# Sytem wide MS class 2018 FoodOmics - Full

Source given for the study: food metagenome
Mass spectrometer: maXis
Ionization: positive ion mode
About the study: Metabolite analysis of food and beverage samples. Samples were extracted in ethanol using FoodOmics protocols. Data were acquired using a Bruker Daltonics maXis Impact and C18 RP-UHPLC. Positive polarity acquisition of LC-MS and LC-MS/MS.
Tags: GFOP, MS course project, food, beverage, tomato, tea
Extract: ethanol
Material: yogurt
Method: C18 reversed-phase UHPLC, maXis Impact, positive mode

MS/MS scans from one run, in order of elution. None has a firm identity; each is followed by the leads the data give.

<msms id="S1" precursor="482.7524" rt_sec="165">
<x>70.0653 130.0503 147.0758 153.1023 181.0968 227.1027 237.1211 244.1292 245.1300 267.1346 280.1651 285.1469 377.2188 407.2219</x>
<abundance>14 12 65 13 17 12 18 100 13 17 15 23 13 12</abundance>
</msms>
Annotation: Small ions: 147.0758 C5H11N2O3+, 130.0503 C5H8NO3+, 70.0653 C4H8N+. Formula: undetermined. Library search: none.

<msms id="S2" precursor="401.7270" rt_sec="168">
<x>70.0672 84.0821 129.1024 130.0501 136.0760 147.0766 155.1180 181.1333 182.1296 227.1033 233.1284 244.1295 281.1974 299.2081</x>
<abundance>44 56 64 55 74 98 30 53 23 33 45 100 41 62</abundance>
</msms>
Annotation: Small ions: 130.0501 C5H8NO3+, 129.1024 C6H13N2O+. Formula: undetermined. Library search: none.

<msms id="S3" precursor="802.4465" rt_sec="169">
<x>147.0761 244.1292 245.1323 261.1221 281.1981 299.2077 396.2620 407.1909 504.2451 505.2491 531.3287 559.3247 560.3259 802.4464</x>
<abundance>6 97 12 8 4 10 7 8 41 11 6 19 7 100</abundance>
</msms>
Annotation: Tentatively CC(NC(=O)C(N)CCCCN)C(=O)NC(C(=O)N1CCCC1C(=O)NC(Cc1ccc(O)cc1)C(=O)N1CCCC1C(=O)NC(CCC(N)=O)C(=O)O)C(C)C or a related isomer (C38H59N9O10, [M+H]+).
Chance of each structure for C38H59N9O10 [M+H]+: CC(NC(=O)C(N)CCCCN)C(=O)NC(C(=O)N1CCCC1C(=O)NC(Cc1ccc(O)cc1)C(=O)N1CCCC1C(=O)NC(CCC(N)=O)C(=O)O)C(C)C 0.52; CC(N)C(=O)NC(CCCCN)C(=O)NC(C(=O)N1CCCC1C(=O)NC(Cc1ccc(O)cc1)C(=O)N1CCCC1C(=O)NC(CCC(N)=O)C(=O)O)C(C)C (in silico) 0.04; none of these 0.44
Annotated peaks: 147.0761 = C5H11N2O3+; 281.1981 = C14H25N4O2+; 299.2077 = C14H27N4O3+; 504.2451 = C24H34N5O7+; 802.4464 = C38H60N9O10+ (precursor)

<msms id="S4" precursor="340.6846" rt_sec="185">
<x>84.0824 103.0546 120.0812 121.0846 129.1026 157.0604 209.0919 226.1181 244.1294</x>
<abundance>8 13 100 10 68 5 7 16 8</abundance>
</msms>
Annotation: Small ions: 129.1026 C6H13N2O+, 120.0812 C8H10N+, 103.0546 C8H7+. Often a marker: 120.0812 (phenylalanine immonium); isomers are possible. Formula: undetermined. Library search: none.

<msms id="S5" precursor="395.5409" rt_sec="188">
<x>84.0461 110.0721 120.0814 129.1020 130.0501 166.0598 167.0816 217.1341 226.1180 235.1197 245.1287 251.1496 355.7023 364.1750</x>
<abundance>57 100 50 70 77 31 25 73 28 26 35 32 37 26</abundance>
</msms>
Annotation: Small ions: 130.0501 C5H8NO3+, 120.0814 C8H10N+. Often a marker: 120.0814 (phenylalanine immonium); isomers are possible. Formula: undetermined. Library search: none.

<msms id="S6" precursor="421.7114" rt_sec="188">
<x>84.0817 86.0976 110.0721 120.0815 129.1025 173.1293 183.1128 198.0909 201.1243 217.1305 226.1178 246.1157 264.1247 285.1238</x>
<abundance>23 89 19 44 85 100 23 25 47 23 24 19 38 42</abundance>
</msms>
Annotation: Small ions: 129.1025 C6H13N2O+, 120.0815 C8H10N+, 84.0817 C5H10N+. Often a marker: 120.0815 (phenylalanine immonium), 84.0817 (lysine or pipecolate immonium); isomers are possible. Formula: undetermined. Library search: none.

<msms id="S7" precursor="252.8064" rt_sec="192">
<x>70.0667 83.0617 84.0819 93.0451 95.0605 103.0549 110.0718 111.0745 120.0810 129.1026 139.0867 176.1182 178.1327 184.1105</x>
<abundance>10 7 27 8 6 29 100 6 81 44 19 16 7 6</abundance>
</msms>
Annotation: Formula: undetermined. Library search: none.

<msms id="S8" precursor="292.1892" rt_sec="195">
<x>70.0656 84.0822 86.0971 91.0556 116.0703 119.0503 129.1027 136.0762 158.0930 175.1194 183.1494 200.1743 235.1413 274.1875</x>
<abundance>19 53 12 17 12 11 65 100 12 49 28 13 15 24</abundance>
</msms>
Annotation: Small ions: 129.1027 C6H13N2O+, 116.0703 C5H10NO2+, 86.0971 C5H12N+, 70.0656 C4H8N+. Often a marker: 70.0656 (proline immonium); isomers are possible. Formula: undetermined. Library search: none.

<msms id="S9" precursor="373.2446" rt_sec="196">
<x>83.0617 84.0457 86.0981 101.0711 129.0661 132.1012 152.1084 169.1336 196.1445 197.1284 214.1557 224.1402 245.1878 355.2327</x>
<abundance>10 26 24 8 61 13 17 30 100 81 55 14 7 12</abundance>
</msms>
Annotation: Tentatively Gln-Leu-Ile, CCC(C)C(NC(=O)C(CC(C)C)NC(=O)C(N)CCC(N)=O)C(=O)O or a related isomer (C17H32N4O5, [M+H]+).
Chance of each structure for C17H32N4O5 [M+H]+: Gln-Ile-Leu, CCC(C)C(NC(=O)C(N)CCC(N)=O)C(=O)NC(CC(C)C)C(=O)O 0.13; Gln-Leu-Leu, CC(C)CC(NC(=O)C(CC(C)C)NC(=O)C(N)CCC(N)=O)C(=O)O 0.12; Gln-Leu-Ile, CCC(C)C(NC(=O)C(CC(C)C)NC(=O)C(N)CCC(N)=O)C(=O)O 0.08; Gln-Ile-Ile, CCC(C)C(NC(=O)C(NC(=O)C(N)CCC(N)=O)C(C)CC)C(=O)O 0.06; none of these 0.61
Annotated peaks: 101.0711 = C4H9N2O+; 129.0661 = C5H9N2O2+; 132.1012 = C6H14NO2+; 169.1336 = C9H17N2O+; 196.1445 = C10H18N3O+ (loss of C7H15NO4); 197.1284 = C10H17N2O2+ (loss of C7H16N2O3); 214.1557 = C10H20N3O2+ (loss of C7H13NO3); 224.1402 = C11H18N3O2+ (loss of C6H15NO3); 355.2327 = C17H31N4O4+ (loss of H2O)

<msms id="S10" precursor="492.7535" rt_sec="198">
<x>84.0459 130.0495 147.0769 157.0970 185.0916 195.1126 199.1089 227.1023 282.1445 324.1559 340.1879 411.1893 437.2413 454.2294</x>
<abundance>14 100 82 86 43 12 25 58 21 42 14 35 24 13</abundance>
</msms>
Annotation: Small ions: 130.0495 C5H8NO3+. Formula: undetermined. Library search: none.

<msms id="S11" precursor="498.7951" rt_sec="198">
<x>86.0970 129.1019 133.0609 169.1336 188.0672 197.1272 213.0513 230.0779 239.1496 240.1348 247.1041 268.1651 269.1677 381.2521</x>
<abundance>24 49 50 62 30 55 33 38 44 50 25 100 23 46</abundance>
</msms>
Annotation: Small ions: 86.0970 C5H12N+. Often a marker: 86.0970 (leucine or isoleucine immonium); isomers are possible. Formula: undetermined. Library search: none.

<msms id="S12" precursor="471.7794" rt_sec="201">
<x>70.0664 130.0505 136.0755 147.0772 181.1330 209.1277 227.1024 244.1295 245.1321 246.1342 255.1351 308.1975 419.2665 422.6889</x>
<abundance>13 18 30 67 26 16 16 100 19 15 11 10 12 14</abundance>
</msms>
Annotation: Small ions: 130.0505 C5H8NO3+. Formula: undetermined. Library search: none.

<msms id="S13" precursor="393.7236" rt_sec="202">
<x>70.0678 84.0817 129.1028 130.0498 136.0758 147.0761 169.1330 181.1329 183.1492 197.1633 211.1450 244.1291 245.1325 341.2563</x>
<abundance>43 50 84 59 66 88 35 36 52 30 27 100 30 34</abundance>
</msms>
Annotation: Small ions: 147.0761 C5H11N2O3+, 130.0498 C5H8NO3+, 129.1028 C6H13N2O+, 84.0817 C5H10N+. Often a marker: 84.0817 (lysine or pipecolate immonium); isomers are possible. Formula: undetermined. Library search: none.

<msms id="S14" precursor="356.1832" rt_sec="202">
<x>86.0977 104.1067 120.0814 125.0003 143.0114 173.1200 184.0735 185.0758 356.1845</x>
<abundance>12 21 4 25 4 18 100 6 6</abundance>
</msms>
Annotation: Probably LPC 6:0, C14H30NO7P, as [M+H]+.
Annotated peaks: 104.1067 = C5H14NO+; 120.0814 = C8H10N+; 125.0003 = C2H6O4P+; 173.1200 = C12H15N+•; 184.0735 = C5H15NO4P+ (loss of C9H16O3); 356.1845 = C14H31NO7P+ (precursor)

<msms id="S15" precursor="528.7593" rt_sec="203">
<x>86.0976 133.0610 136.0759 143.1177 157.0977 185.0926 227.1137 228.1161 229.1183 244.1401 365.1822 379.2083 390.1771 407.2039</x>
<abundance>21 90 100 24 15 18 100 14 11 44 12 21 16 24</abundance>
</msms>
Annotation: Formula: undetermined. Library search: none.

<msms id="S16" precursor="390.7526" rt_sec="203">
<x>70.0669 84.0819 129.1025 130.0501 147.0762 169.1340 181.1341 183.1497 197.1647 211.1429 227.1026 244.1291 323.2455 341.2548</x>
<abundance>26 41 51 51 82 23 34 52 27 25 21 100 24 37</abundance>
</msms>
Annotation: Small ions: 169.1340 C9H17N2O+, 147.0762 C5H11N2O3+, 130.0501 C5H8NO3+, 129.1025 C6H13N2O+. Formula: undetermined. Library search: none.

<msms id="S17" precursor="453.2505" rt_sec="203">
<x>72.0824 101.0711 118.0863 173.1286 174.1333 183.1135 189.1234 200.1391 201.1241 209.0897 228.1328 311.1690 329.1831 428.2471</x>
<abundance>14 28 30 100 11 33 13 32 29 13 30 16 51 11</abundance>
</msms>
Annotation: Small ions: 118.0863 C5H12NO2+, 101.0711 C4H9N2O+. Formula: undetermined. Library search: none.

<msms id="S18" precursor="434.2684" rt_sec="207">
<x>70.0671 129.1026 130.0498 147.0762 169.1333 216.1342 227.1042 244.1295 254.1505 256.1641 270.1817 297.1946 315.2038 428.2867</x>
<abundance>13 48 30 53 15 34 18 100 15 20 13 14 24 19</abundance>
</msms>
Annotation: Small ions: 147.0762 C5H11N2O3+, 130.0498 C5H8NO3+, 129.1026 C6H13N2O+. Formula: undetermined. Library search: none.

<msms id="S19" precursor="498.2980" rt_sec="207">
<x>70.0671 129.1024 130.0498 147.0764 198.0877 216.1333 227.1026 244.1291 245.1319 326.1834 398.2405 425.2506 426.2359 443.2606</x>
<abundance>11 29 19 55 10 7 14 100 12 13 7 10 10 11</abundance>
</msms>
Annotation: Small ions: 147.0764 C5H11N2O3+, 130.0498 C5H8NO3+, 129.1024 C6H13N2O+. Formula: undetermined. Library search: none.

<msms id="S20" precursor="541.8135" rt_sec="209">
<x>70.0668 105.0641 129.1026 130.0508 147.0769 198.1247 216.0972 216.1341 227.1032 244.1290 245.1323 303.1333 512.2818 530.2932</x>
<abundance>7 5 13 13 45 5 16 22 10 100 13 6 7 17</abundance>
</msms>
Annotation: Small ions: 130.0508 C5H8NO3+, 129.1026 C6H13N2O+. Formula: undetermined. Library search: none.

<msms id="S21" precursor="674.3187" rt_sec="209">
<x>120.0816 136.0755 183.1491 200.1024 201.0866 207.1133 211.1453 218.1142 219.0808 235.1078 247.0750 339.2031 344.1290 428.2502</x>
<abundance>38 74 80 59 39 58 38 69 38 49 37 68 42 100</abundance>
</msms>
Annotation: Small ions: 120.0816 C8H10N+. Often a marker: 120.0816 (phenylalanine immonium); isomers are possible. Formula: undetermined. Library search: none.

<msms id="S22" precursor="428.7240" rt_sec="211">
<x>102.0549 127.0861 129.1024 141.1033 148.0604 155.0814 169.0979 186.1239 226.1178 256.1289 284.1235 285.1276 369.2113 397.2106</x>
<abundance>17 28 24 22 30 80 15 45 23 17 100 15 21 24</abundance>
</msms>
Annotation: Small ions: 129.1024 C6H13N2O+, 102.0549 C4H8NO2+. Formula: undetermined. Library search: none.

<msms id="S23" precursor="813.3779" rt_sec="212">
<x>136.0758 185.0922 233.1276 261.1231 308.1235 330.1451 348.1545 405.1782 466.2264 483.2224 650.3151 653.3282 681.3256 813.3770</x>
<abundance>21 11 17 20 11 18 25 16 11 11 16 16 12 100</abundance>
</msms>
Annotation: Ion C38H53N8O12+, likely [M+H]+ of C38H52N8O12; structure open. Likely class: Polypeptides.
Chance of each structure for C38H52N8O12 [M+H]+: CC(C)CC(NC(=O)CNC(=O)C(Cc1ccc(O)cc1)NC(=O)C(CO)NC(=O)C1CCCN1C(=O)C(N)Cc1ccc(O)cc1)C(=O)NC(CC(N)=O)C(=O)O 0.41; none of these 0.59
Annotated peaks: 185.0922 = C8H13N2O3+; 233.1276 = C13H17N2O2+; 261.1231 = C14H17N2O3+; 681.3256 = C34H45N6O9+ (loss of C4H8N2O3); 813.3770 = C38H53N8O12+ (precursor)

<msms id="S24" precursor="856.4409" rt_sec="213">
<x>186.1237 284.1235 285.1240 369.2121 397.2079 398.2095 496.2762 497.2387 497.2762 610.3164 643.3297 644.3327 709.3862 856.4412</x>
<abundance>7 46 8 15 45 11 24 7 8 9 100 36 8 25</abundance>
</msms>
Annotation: Ion C37H62N9O14+, likely [M+H]+ of C37H61N9O14; structure open.
Chance of each structure for C37H61N9O14 [M+H]+: CCC(C)C(NC(=O)C(CCC(=O)O)NC(=O)CNC(=O)C1CCCN1C(=O)C(NC(=O)C(N)CC(N)=O)C(C)C)C(=O)NC(C(=O)NC(CCC(=O)O)C(=O)O)C(C)C (in silico) 0.07; CC(C)CC(NC(=O)C(CCC(=O)O)NC(=O)CNC(=O)C1CCCN1C(=O)C(NC(=O)C(N)CC(N)=O)C(C)C)C(=O)NC(C(=O)NC(CCC(=O)O)C(=O)O)C(C)C (in silico) 0.04; none of these 0.89
Annotated peaks: 186.1237 = C8H16N3O2+; 284.1235 = C12H18N3O5+; 856.4412 = C37H62N9O14+ (precursor)

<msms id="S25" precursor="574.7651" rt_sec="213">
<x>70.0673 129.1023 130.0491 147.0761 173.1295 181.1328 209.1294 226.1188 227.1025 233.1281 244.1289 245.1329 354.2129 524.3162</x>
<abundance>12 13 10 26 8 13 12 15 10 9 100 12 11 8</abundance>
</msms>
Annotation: Small ions: 147.0761 C5H11N2O3+, 130.0491 C5H8NO3+. Formula: undetermined. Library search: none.

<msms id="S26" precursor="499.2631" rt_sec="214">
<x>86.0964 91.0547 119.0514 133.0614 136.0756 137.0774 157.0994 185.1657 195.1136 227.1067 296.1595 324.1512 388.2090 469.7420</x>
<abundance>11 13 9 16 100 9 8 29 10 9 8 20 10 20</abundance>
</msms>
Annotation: Small ions: 91.0547 C7H7+, 86.0964 C5H12N+. Formula: undetermined. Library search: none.

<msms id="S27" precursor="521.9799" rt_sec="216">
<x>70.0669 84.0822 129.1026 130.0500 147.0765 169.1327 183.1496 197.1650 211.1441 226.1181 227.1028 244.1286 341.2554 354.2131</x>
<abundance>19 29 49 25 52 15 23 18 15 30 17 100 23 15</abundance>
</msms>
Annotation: Small ions: 130.0500 C5H8NO3+, 129.1026 C6H13N2O+. Formula: undetermined. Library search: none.

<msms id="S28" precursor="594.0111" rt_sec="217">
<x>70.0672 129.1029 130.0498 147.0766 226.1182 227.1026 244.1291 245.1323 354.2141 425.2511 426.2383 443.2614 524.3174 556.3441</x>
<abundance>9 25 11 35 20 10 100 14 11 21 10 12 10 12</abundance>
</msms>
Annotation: Small ions: 130.0498 C5H8NO3+, 129.1029 C6H13N2O+. Formula: undetermined. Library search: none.

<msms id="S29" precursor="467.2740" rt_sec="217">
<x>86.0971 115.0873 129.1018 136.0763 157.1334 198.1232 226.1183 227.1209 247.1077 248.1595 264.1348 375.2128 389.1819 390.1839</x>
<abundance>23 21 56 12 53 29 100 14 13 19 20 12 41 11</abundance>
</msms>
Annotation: Small ions: 115.0873 C5H11N2O+, 86.0971 C5H12N+. Often a marker: 86.0971 (leucine or isoleucine immonium); isomers are possible. Formula: undetermined. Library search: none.
